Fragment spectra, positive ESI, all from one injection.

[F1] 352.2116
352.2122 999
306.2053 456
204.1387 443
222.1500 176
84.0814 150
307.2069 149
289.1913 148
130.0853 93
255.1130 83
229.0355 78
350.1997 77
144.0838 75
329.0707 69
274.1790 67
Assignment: Best ion formula, uncertain: C19H30NO5+. Retention time: 193 s.
Fragment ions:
- 84.0814 C5H10N+
- 204.1387 C13H18NO+ (C6H12O4 lost)
- 222.1500 C13H20NO2+ (C6H10O3 lost)
- 255.1130 C12H17NO5+•
- 352.2122 C19H30NO5+ precursor

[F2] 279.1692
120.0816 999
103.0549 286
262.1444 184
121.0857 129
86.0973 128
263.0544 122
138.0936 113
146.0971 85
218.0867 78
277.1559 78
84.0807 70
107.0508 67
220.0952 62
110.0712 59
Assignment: Tentatively Phenylalanylisoleucine, CCC(C)C(NC(=O)C(N)Cc1ccccc1)C(=O)O or a related isomer (C15H22N2O3, [M+H]+). Likely class: Carboxylic acids and derivatives. Retention time: 172 s.
Fragment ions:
- 84.0807 C5H10N+ (C10H13NO3 lost)
- 86.0973 C5H12N+ (C10H11NO3 lost)
- 103.0549 C8H7+ (C7H16N2O3 lost)
- 107.0508 C7H7O+ (C8H16N2O2 lost)
- 120.0816 C8H10N+ (C7H13NO3 lost)
- 146.0971 C10H12N+ (C5H11NO3 lost)
- 262.1444 C15H20NO3+ (NH3 lost)

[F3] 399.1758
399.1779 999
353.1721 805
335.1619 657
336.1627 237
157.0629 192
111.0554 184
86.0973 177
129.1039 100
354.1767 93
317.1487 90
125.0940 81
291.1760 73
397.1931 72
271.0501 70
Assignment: Losses from the precursor: CH2O2 to 353.1721, CH2O2 + H2O to 335.1619. Ranked ion formulas (unconfirmed): C22H27N2O3S+ (score 0.63, explains 78%). The first would be C22H26N2O3S as [M+H]+. Under C22H27N2O3S+: peaks explained: 353.1721 C21H25N2OS+, 335.1619 C21H23N2S+, 291.1760 C21H23O+, 157.0629 C6H9N2O3+, 129.1039 C6H13N2O+, 111.0554 C5H7N2O+, 86.0973 C5H12N+. Retention time: 180 s.

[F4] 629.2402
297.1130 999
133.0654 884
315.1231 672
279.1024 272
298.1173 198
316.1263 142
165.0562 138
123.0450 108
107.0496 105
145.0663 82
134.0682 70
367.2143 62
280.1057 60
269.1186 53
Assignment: Best ion formula, uncertain: C36H37O10+. This ion alone may not settle the call. Retention time: 232 s.
Fragment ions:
- 107.0496 C7H7O+
- 133.0654 C9H9O+
- 145.0663 C10H9O+
- 165.0562 C9H9O3+
- 269.1186 C17H17O3+
- 279.1024 C18H15O3+
- 297.1130 C18H17O4+
- 315.1231 C18H19O5+

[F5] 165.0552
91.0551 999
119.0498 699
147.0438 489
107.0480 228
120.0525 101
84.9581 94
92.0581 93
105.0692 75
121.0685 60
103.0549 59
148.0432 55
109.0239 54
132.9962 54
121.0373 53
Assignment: Best ion formula, uncertain: C9H9O3+. This spectrum alone may not be enough to confirm it. Retention time: 176 s.
Fragment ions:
- 91.0551 C7H7+ (C2H2O3 lost)
- 103.0549 C8H7+ (CH2O3 lost)
- 119.0498 C8H7O+ (CH2O2 lost)

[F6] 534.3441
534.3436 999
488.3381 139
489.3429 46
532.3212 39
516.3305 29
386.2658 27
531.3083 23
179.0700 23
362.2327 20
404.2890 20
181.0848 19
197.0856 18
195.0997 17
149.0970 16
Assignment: Losses from the precursor: CH2O2 to 488.3381. Retention time: 284 s.

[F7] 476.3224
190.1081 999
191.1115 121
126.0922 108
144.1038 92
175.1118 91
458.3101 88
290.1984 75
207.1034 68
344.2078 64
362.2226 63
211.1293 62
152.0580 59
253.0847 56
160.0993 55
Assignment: Fragments with one fitting formula: 144.1038 C7H14NO2+. Retention time: 255 s.

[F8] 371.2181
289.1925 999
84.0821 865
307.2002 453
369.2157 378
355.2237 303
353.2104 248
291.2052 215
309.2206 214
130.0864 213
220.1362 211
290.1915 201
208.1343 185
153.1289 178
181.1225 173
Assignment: Losses from the precursor: H2O to 353.2104. Ranked ion formulas (unconfirmed): C18H31N2O6+ (score 0.52, explains 94%). The first would be C18H30N2O6 as [M+H]+. Under C18H31N2O6+: main product ions: 353.2104 C18H29N2O5+, 309.2206 C17H29N2O3+, 289.1925 C17H25N2O2+, 220.1362 C13H18NO2+, 208.1343 C12H18NO2+, 181.1225 C11H17O2+, 153.1289 C10H17O+, 130.0864 C6H12NO2+, 84.0821 C5H10N+. Retention time: 194 s.

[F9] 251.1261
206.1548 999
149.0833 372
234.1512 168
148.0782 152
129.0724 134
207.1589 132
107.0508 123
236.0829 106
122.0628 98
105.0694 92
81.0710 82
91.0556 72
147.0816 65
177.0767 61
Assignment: Fragments with one fitting formula: 81.0710 C6H9+. Retention time: 204 s.

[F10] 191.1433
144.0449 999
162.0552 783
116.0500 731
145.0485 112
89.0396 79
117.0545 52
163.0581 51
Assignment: Best ion formula, uncertain: C13H19O+. This ion alone may not settle the call. Some main peaks are unassigned, so the spectrum may be mixed. Retention time: 201 s.

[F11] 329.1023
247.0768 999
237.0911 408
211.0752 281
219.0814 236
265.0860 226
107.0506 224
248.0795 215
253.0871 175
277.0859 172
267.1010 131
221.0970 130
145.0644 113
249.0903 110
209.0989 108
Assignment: Ion C18H17O6+, likely [M+H]+ of C18H16O6; structure open. Retention time: 211 s.
Fragment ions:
- 107.0506 C7H7O+
- 209.0989 C15H13O+ (C3H4O5 lost)
- 219.0814 C16H11O+ (C2H6O5 lost)
- 221.0970 C16H13O+ (C2H4O5 lost)
- 237.0911 C16H13O2+ (C2H4O4 lost)
- 247.0768 C17H11O2+ (CH6O4 lost)
- 253.0871 C16H13O3+ (C2H4O3 lost)
- 265.0860 C17H13O3+ (CH2O2 + H2O lost)

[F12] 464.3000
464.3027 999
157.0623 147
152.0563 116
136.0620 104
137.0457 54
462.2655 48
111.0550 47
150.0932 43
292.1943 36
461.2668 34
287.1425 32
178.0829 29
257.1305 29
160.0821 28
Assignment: Best ion formula, uncertain: C26H42NO6+. This scan alone may not settle the call. Retention time: 256 s.
Fragment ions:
- 136.0620 C4H10NO4+
- 150.0932 C9H12NO+
- 152.0563 C4H10NO5+
- 292.1943 C17H26NO3+ (C9H16O3 lost)
- 464.3027 C26H42NO6+ precursor

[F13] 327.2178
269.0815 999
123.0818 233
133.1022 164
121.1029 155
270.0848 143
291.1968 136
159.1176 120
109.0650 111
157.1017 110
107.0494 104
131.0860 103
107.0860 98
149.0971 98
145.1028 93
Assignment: Best ion formula, uncertain: C18H31O5+. Retention time: 245 s.
Fragment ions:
- 107.0494 C7H7O+
- 107.0860 C8H11+
- 109.0650 C7H9O+
- 121.1029 C9H13+
- 123.0818 C8H11O+
- 131.0860 C10H11+ (C8H20O5 lost)
- 133.1022 C10H13+ (C8H18O5 lost)
- 145.1028 C11H13+ (C7H18O5 lost)
- 149.0971 C10H13O+ (C8H18O4 lost)
- 157.1017 C12H13+ (C6H18O5 lost)
- 159.1176 C12H15+ (C6H16O5 lost)
- 291.1968 C18H27O3+ (2 H2O lost)

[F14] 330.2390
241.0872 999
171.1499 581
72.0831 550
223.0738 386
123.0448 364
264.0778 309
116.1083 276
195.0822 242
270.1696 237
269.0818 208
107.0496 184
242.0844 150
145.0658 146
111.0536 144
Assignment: Fragments with one fitting formula: 116.1083 C6H14NO+. Retention time: 178 s.

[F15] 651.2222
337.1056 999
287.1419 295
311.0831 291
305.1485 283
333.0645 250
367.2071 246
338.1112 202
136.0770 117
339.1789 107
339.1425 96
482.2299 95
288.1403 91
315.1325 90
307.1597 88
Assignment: Ion C36H36NaO10+, likely [2M+Na]+ of C18H18O5; structure open. This ion alone may not settle the call. Retention time: 232 s.
Fragment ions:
- 287.1419 C19H20NaO+
- 315.1325 C11H23O10+
- 333.0645 C16H13O8+

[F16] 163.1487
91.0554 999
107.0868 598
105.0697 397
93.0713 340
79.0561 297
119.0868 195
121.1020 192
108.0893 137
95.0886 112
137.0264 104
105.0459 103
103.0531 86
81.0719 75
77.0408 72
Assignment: The ion is C12H19+. This scan alone may not settle the call. Retention time: 196 s.
Candidates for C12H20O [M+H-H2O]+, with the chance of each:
- 2-(6,6-dimethyl-2-bicyclo[3.1.1]hept-2-enyl)propan-2-ol, CC(C)(O)C1=CCC2CC1C2(C)C: 0.06
- 1-ethyl-2-methyl-5-prop-1-en-2-ylcyclohex-2-en-1-ol, C=C(C)C1CC=C(C)C(O)(CC)C1: 0.05
- 2-ethenyl-1,3,3-trimethylbicyclo[2.2.1]heptan-2-ol, C=CC1(O)C2(C)CCC(C2)C1(C)C: 0.03
- none of these: 0.86
Fragment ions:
- 91.0554 C7H7+ (C5H12 lost)
- 93.0713 C7H9+ (C5H10 lost)
- 105.0697 C8H9+ (C4H10 lost)
- 107.0868 C8H11+ (C4H8 lost)
- 119.0868 C9H11+ (C3H8 lost)
- 121.1020 C9H13+ (C3H6 lost)

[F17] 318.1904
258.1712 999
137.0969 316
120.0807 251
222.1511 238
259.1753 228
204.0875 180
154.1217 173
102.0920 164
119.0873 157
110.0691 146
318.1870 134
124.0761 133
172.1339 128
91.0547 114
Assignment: Ion C15H28NO6+, likely [M+H]+ of C15H27NO6; structure open. This scan alone may not settle the call. Retention time: 174 s.
Fragment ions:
- 91.0547 C7H7+
- 102.0920 C5H12NO+
- 119.0873 C9H11+ (C6H17NO6 lost)
- 120.0807 C8H10N+ (C7H18O6 lost)
- 124.0761 C7H10NO+ (C8H18O5 lost)
- 137.0969 C9H13O+ (C6H15NO5 lost)
- 172.1339 C9H18NO2+ (C6H10O4 lost)
- 204.0875 C8H14NO5+ (C7H14O lost)
- 222.1511 C13H20NO2+ (C2H8O4 lost)
- 258.1712 C13H24NO4+ (C2H4O2 lost)

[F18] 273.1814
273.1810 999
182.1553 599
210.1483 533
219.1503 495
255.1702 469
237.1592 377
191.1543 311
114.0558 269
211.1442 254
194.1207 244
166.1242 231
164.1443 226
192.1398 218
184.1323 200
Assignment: Best ion formula, uncertain: C13H25N2O4+. Retention time: 169 s.
Fragment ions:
- 114.0558 C5H8NO2+ (C8H17NO2 lost)
- 164.1443 C11H18N+ (C2H7NO4 lost)
- 166.1242 C10H16NO+ (C3H9NO3 lost)
- 182.1553 C11H20NO+ (C2H5NO3 lost)
- 191.1543 C12H19N2+ (CH6O4 lost)
- 192.1398 C12H18NO+ (CH7NO3 lost)
- 211.1442 C11H19N2O2+ (C2H6O2 lost)
- 219.1503 C13H19N2O+ (3 H2O lost)
- 255.1702 C13H23N2O3+ (H2O lost)
- 273.1810 C13H25N2O4+ precursor

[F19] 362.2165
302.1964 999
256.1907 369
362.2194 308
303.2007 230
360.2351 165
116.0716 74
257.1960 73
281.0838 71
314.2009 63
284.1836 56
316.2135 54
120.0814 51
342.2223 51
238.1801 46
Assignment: Losses from the precursor: C2H4O2 to 302.1964. Fragments with one fitting formula: 120.0814 C8H10N+, 116.0716 C5H10NO2+. Ranked ion formulas (unconfirmed): C17H32NO7+ (score 0.28, explains 49%). Retention time: 177 s.

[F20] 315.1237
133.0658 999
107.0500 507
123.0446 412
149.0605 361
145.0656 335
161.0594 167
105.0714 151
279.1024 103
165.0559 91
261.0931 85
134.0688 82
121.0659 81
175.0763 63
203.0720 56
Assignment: Tentatively 6-Hydroxyenterolactone, O=C1OCC(Cc2cccc(O)c2)C1Cc1cc(O)ccc1O or a related isomer (C18H18O5, [M+H]+). Retention time: 229 s.
Candidates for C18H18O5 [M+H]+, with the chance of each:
- 5-Hydroxyenterolactone, O=C1OCC(Cc2cccc(O)c2)C1Cc1cc(O)cc(O)c1: 0.26
- 4'-Hydroxyenterolactone, O=C1OCC(Cc2ccc(O)c(O)c2)C1Cc1cccc(O)c1: 0.10
- 4-Hydroxyenterolactone, O=C1OCC(Cc2cccc(O)c2)C1Cc1ccc(O)c(O)c1: 0.08
- 6'-Hydroxyenterolactone, O=C1OCC(Cc2cc(O)ccc2O)C1Cc1cccc(O)c1: 0.04
- 6-Hydroxyenterolactone, O=C1OCC(Cc2cccc(O)c2)C1Cc1cc(O)ccc1O: 0.04
- none of these: 0.48
Fragment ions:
- 105.0714 C8H9+
- 107.0500 C7H7O+
- 121.0659 C8H9O+ (C10H10O4 lost)
- 133.0658 C9H9O+ (C9H10O4 lost)
- 145.0656 C10H9O+ (C8H10O4 lost)
- 149.0605 C9H9O2+ (C9H10O3 lost)
- 165.0559 C9H9O3+ (C9H10O2 lost)
- 175.0763 C11H11O2+ (C7H8O3 lost)
- 203.0720 C12H11O3+ (C6H8O2 lost)
- 261.0931 C18H13O2+ (3 H2O lost)
- 279.1024 C18H15O3+ (2 H2O lost)

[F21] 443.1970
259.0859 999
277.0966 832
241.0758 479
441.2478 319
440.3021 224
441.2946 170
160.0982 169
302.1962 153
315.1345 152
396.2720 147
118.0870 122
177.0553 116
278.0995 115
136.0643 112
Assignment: Fragments with one fitting formula: 118.0870 C5H12NO2+. Retention time: 242 s.

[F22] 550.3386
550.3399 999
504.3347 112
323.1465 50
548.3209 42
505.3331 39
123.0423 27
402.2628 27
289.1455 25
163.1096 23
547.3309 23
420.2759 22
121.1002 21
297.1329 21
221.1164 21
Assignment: Losses from the precursor: CH2O2 to 504.3347. Retention time: 258 s.

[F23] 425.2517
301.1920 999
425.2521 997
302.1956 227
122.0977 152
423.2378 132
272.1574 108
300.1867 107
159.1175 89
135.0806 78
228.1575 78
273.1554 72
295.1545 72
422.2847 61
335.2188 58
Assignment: Fragments with one fitting formula: 159.1175 C12H15+, 122.0977 C8H12N+. Retention time: 268 s.

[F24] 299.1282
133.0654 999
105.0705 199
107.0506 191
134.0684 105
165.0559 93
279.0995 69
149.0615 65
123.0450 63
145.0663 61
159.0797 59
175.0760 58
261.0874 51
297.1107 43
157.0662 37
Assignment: Ion C18H19O4+, likely [M+H]+ of C18H18O4; structure open. Retention time: 230 s.
Candidates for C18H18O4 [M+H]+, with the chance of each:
- Enterolactone, O=C1OCC(Cc2cccc(O)c2)C1Cc1cccc(O)c1: 0.26
- none of these: 0.74
Fragment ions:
- 105.0705 C8H9+ (C10H10O4 lost)
- 107.0506 C7H7O+ (C11H12O3 lost)
- 133.0654 C9H9O+ (C9H10O3 lost)
- 145.0663 C10H9O+ (C8H10O3 lost)
- 149.0615 C9H9O2+ (C9H10O2 lost)
- 165.0559 C9H9O3+ (C9H10O lost)
- 175.0760 C11H11O2+ (C7H8O2 lost)

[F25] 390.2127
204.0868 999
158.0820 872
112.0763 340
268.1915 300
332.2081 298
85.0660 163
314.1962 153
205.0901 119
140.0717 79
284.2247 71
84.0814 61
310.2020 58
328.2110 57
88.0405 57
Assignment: Best ion formula, uncertain: C18H32NO8+. Retention time: 177 s.
Fragment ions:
- 84.0814 C5H10N+
- 85.0660 C5H9O+
- 88.0405 C3H6NO2+
- 112.0763 C6H10NO+
- 140.0717 C7H10NO2+
- 158.0820 C7H12NO3+
- 204.0868 C8H14NO5+ (C10H18O3 lost)
- 268.1915 C15H26NO3+ (C3H6O5 lost)
- 284.2247 C16H30NO3+ (C2H2O5 lost)
- 310.2020 C17H28NO4+ (CH4O4 lost)
- 314.1962 C16H28NO5+ (C2H4O3 lost)
- 332.2081 C16H30NO6+ (C2H2O2 lost)

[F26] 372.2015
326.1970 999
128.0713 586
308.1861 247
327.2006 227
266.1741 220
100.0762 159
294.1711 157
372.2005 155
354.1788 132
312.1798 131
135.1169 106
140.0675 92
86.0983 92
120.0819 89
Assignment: Losses from the precursor: CH2O2 to 326.1970, C2H4O2 to 312.1798, CH2O2 + H2O to 308.1861. Fragments with one fitting formula: 120.0819 C8H10N+. Retention time: 199 s.

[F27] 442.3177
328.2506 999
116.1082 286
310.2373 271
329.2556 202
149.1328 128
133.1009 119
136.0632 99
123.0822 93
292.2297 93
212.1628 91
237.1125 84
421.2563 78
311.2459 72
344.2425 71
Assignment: Best ion formula, uncertain: C24H44NO6+. Retention time: 302 s.
Fragment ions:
- 116.1082 C6H14NO+
- 123.0822 C8H11O+
- 149.1328 C11H17+
- 237.1125 C13H17O4+
- 292.2297 C18H30NO2+ (C6H14O4 lost)
- 328.2506 C18H34NO4+ (C6H10O2 lost)

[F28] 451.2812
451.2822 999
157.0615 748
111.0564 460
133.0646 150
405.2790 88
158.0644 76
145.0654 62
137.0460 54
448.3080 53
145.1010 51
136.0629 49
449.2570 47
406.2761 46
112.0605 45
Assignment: Losses from the precursor: CH2O2 to 405.2790. Ranked ion formulas (unconfirmed): C24H39N2O6+ (score 0.84, explains 72%). The first would be C24H38N2O6 as [M+H]+. Under C24H39N2O6+: assigned ions: 405.2790 C23H37N2O4+, 157.0615 C6H9N2O3+, 145.0654 C10H9O+, 133.0646 C9H9O+, 111.0564 C5H7N2O+. Retention time: 272 s.

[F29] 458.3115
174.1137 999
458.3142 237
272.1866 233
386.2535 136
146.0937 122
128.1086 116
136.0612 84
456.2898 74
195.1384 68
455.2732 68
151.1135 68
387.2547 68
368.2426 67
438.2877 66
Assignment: Fragments with one fitting formula: 151.1135 C10H15O+, 128.1086 C7H14NO+. Retention time: 252 s.

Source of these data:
Organism or sample type: Ceratotherium simum simum
MS platform: maXis
Preparation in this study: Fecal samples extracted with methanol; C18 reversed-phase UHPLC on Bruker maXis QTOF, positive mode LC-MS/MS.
Extract: methanol
Method: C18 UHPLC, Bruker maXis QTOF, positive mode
Material: feces
Project: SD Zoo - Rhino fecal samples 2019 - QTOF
Tags: rhino, transition, fecal metabolome
